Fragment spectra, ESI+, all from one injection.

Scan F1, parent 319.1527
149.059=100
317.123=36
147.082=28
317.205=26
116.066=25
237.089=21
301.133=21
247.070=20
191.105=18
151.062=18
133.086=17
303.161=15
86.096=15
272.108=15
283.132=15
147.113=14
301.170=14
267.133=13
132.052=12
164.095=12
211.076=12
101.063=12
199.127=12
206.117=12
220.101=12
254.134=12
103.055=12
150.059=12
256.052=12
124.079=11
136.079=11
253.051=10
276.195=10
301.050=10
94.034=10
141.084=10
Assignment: Losses from the precursor: 2 H2O to 283.132. Fragments with one fitting formula: 86.096 C5H12N+. Retention 148 s.

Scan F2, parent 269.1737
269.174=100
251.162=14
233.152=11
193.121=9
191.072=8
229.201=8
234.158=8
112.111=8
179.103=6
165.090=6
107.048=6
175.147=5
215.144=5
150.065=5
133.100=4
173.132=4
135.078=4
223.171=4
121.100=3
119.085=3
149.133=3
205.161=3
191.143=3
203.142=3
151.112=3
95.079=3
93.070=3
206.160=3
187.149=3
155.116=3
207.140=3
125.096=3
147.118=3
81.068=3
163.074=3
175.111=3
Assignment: Ion formula probably C15H25O4+. A better scan would help confirm this. Retention 142 s.

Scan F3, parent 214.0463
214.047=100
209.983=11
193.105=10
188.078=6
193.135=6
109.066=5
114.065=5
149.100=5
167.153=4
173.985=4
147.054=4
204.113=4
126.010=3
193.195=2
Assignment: Ion formula probably C10H9NNaO3+. Another ion of the same compound would help confirm this. Retention 143 s.

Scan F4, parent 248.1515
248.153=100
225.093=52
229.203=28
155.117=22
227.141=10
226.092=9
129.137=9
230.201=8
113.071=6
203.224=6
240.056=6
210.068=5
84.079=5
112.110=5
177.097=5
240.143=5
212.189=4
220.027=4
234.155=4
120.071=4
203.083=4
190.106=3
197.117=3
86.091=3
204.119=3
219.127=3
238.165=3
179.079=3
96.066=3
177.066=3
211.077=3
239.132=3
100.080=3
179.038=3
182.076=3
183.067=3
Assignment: Fragments with one fitting formula: 155.117 C8H15N2O+, 113.071 C5H9N2O+. Retention 145 s.

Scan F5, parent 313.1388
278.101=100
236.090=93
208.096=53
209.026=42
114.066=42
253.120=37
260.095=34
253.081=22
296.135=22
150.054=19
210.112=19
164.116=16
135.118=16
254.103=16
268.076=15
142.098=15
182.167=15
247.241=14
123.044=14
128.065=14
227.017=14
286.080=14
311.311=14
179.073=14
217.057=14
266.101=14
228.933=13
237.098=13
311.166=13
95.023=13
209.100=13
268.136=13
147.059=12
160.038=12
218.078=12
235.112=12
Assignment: Ion formula probably C14H21N2O6+. Retention 138 s.

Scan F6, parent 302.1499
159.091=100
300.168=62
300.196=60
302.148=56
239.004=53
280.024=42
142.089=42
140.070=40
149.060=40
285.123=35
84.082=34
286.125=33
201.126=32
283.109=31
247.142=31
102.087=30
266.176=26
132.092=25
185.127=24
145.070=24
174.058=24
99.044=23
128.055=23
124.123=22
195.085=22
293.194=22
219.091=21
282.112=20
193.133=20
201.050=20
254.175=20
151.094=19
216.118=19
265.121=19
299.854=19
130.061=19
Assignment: Ion formula probably C16H20N3O3+. A better scan would help confirm this. Retention 147 s.

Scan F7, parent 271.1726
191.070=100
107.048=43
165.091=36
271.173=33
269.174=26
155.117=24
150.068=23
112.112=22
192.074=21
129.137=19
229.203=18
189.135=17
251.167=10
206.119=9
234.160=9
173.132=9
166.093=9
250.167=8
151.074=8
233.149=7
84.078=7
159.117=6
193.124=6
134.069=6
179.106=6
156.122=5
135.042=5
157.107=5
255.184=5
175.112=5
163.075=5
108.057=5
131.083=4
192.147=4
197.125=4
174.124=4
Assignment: Fragments with one fitting formula: 112.112 C7H14N+. Retention 141 s.

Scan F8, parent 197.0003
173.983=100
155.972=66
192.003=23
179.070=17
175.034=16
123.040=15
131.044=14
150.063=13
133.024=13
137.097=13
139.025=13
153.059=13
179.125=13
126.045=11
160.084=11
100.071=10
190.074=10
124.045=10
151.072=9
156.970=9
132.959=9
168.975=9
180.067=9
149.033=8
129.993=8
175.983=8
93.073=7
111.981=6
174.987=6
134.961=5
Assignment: Likely inorganic or metal-containing ion. A better scan would help confirm this. Confidence 0.78. Retention 136 s.

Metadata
Species: Mus musculus
MS platform: maXis
Sample metadata: health: autism spectrum disorder model
Data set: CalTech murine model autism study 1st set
